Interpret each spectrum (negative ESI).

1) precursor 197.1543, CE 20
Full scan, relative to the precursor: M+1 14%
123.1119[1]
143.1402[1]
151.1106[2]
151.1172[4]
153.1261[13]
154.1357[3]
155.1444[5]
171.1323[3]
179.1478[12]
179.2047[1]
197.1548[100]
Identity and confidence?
The ion is C12H21O2-. A better scan would help confirm this. Elutes at 4.6 min.

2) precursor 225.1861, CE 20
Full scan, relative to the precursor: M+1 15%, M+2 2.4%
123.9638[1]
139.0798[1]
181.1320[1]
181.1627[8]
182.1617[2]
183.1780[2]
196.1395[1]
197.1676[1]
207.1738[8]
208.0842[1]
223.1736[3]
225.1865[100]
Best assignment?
The ion is C14H25O2-. Elutes at 4.6 min.

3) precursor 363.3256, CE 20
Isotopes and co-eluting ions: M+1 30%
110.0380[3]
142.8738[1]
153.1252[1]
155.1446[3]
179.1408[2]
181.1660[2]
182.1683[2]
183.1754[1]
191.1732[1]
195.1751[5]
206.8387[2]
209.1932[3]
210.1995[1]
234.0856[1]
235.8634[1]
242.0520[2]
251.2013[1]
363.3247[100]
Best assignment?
Ion formula probably C24H43O2-. Elutes at 4.6 min.

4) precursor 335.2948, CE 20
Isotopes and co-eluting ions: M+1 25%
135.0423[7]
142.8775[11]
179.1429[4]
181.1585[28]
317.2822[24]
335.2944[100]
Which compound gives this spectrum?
Ion formula probably C22H39O2-. A better scan would help confirm this. Elutes at 4.6 min.

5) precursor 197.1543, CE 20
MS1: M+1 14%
151.1134[4] C10H15O- (C2H6O lost)
153.1251[4]
153.1347[3]
154.1334[4]
155.1423[9]
179.1439[18] C12H19O- (H2O lost)
180.1490[1]
197.1554[100] C12H21O2- precursor
Identity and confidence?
The ion is C12H21O2-. A better scan would help confirm this. Elutes at 4.6 min.

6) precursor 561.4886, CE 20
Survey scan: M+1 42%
197.1538[100] C12H21O2-
197.1782[2]
198.1552[14]
211.1644[2]
225.1848[44] C14H25O2-
226.1849[2]
419.4188[1]
448.4555[1]
473.4695[3]
477.4771[4]
478.4654[1]
489.4918[2]
517.5015[32] C35H65O2- (CO2 lost)
518.4411[1]
518.5021[13]
519.4599[5]
519.4918[10]
561.4886[46] C36H65O4- precursor
Identity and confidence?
Ion formula probably C36H65O4-. A better scan would help confirm this. Elutes at 4.6 min.

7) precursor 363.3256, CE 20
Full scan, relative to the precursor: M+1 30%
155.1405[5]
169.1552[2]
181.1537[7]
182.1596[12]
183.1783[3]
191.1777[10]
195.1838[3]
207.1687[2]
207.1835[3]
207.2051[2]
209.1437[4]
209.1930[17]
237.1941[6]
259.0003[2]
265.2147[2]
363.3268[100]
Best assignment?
Ion formula probably C24H43O2-. A better scan would help confirm this. Elutes at 4.6 min.

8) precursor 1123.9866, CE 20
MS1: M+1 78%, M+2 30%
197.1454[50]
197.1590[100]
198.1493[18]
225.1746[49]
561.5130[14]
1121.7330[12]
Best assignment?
Ion formula probably C72H131O8-. This ion alone may not settle the call. Much of the strong signal is not assigned to this ion. Elutes at 4.6 min.

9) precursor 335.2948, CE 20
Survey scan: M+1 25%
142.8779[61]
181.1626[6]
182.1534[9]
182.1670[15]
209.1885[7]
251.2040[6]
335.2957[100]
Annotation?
Ion formula probably C22H39O2-. Elutes at 4.6 min.

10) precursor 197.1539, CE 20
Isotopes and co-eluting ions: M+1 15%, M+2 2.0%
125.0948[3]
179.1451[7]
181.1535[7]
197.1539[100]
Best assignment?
The ion is C12H21O2-. A better scan would help confirm this. Elutes at 4.7 min.

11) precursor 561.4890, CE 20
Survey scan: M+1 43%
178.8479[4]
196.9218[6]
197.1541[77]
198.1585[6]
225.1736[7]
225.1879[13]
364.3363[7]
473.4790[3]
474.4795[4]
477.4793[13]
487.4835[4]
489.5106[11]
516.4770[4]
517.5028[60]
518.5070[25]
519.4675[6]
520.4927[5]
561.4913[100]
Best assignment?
Ion formula probably C36H65O4-. A better scan would help confirm this. Elutes at 4.7 min.

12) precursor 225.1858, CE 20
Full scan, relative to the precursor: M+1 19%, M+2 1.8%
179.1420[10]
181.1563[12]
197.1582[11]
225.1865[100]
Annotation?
The ion is C14H25O2-. A better scan would help confirm this. Elutes at 4.7 min.

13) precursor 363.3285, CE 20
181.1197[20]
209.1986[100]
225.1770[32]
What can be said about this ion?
Ion formula probably C24H43O2-. A better scan would help confirm this. Elutes at 4.7 min.

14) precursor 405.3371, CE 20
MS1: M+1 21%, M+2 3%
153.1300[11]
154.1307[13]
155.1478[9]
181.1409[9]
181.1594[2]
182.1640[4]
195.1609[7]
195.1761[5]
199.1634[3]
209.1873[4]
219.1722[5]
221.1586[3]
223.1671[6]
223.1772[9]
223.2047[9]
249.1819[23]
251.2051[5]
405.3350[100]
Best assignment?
The ion is C26H45O3-. A better scan would help confirm this. Elutes at 4.7 min.

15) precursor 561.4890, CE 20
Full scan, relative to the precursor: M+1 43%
197.1500[24]
198.1581[5]
225.1901[17]
364.3323[3]
395.3895[4] C26H51O2- (C10H14O2 lost)
427.2260[3]
449.4743[3]
477.4572[9]
479.4699[3]
490.4677[5]
490.5119[4]
516.5919[5]
517.5008[83] C35H65O2- (CO2 lost)
518.4821[11]
518.5137[15]
519.4849[8]
519.5339[4]
561.4858[100] C36H65O4- precursor
Annotation?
Ion formula probably C36H65O4-. Class: Fatty Acyls. Elutes at 4.7 min.

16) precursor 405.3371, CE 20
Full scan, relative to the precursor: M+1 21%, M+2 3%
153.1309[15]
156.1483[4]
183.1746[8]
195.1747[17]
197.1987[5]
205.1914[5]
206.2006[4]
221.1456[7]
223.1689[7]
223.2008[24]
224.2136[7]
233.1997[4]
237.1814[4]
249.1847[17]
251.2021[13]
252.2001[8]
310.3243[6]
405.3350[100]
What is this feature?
No confident formula. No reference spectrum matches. Elutes at 4.7 min.

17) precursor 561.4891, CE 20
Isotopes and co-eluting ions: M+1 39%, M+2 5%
145.1205[4]
197.1546[38] C12H21O2-
198.1524[9]
198.1664[4]
225.1879[19]
226.1631[4]
406.4316[3]
477.4500[7]
477.4856[18]
478.4671[3]
487.4999[11]
489.4982[12]
516.4326[23]
517.4948[87] C35H65O2- (CO2 lost)
518.5016[27]
519.4847[6]
519.5228[4]
561.4889[100] C36H65O4- precursor
What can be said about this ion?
Ion formula probably C36H65O4-. Class: Fatty Acyls. Elutes at 4.7 min.

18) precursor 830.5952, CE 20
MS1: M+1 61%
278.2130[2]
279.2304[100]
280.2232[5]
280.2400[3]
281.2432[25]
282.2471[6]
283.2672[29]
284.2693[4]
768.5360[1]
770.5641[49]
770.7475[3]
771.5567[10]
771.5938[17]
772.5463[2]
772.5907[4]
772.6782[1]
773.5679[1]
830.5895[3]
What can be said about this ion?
The ion is C45H85NO10P-. A better scan would help confirm this. Elutes at 4.7 min.

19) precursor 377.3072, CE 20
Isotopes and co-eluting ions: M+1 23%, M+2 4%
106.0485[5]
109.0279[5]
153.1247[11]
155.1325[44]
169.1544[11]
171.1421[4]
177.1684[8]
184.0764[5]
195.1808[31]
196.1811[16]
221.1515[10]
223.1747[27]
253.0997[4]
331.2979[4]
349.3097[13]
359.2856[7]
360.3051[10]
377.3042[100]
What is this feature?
Ion formula probably C24H41O3-. A better scan would help confirm this. Much of the strong signal is not assigned to this ion. Elutes at 4.7 min.

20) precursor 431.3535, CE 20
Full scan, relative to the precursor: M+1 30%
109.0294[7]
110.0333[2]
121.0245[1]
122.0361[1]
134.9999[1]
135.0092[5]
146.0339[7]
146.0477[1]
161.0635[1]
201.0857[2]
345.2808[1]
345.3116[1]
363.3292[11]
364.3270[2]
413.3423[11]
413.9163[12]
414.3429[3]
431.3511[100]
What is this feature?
Ion formula probably C28H47O3-. Elutes at 4.7 min.

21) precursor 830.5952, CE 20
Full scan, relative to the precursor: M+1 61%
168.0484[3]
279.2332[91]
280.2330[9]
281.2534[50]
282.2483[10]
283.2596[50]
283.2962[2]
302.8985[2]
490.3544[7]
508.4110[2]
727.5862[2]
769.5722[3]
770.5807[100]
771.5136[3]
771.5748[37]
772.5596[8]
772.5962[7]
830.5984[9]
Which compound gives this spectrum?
The ion is C45H85NO10P-. A better scan would help confirm this. Elutes at 4.7 min.

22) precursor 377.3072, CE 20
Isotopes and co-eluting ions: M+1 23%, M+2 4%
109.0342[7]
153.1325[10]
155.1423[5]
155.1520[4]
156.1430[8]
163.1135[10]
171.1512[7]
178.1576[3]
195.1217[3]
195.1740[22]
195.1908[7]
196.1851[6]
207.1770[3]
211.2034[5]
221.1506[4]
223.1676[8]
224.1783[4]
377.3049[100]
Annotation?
Ion formula probably C24H41O3-. A better scan would help confirm this. Elutes at 4.7 min.

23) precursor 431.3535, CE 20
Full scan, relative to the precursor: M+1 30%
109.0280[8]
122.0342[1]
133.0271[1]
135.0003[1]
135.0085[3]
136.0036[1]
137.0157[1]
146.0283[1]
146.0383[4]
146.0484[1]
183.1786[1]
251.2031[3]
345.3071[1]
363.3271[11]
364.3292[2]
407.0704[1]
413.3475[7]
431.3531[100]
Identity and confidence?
Ion formula probably C28H47O3-. Elutes at 4.7 min.

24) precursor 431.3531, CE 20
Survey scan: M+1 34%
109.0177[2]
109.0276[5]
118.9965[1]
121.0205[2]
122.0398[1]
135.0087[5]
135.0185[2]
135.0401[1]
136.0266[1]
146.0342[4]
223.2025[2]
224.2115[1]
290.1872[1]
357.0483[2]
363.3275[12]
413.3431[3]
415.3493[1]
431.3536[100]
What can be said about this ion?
Ion formula probably C28H47O3-. Elutes at 4.7 min.

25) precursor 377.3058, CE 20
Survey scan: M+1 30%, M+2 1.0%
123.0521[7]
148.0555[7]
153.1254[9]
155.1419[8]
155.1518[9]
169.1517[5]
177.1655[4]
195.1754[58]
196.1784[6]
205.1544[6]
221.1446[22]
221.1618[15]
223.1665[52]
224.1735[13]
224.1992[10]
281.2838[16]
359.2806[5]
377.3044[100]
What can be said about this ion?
Ion formula probably C24H41O3-. A better scan would help confirm this. Elutes at 4.7 min.

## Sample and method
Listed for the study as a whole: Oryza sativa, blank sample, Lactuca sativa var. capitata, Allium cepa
Instrument: Waters Xevo G2 Q-Tof
Sample metadata: organism: Houttuynia cordata; tissue: shoot system
Dataset: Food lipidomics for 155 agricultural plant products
